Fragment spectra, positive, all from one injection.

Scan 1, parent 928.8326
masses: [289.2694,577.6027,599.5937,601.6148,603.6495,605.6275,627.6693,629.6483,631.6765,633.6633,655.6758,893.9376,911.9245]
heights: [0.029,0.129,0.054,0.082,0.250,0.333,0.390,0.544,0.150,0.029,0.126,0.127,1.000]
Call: The ion is C59H110NO6+. Retention time: 28.4 min.

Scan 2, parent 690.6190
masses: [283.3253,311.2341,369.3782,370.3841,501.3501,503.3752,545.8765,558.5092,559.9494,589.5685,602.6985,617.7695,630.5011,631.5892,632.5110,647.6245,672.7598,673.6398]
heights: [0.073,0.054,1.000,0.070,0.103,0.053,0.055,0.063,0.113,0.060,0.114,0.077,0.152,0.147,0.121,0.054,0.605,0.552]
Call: Ion formula probably C47H80NO2+. A better scan would help confirm this. Retention time: 28.4 min.

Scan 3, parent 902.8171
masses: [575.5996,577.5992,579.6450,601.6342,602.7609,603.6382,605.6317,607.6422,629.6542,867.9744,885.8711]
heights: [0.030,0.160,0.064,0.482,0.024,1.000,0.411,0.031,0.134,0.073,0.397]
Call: The ion is C57H108NO6+. A better scan would help confirm this. Retention time: 28.5 min.

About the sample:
Species: Homo sapiens
Mass spectrometer: LTQ Velos ETD
Study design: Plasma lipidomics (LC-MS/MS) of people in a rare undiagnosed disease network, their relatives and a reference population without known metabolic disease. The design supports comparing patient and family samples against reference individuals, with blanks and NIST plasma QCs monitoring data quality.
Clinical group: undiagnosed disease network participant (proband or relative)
Material: blood plasma
Method: LC-MS/MS lipidomics positive mode
Project: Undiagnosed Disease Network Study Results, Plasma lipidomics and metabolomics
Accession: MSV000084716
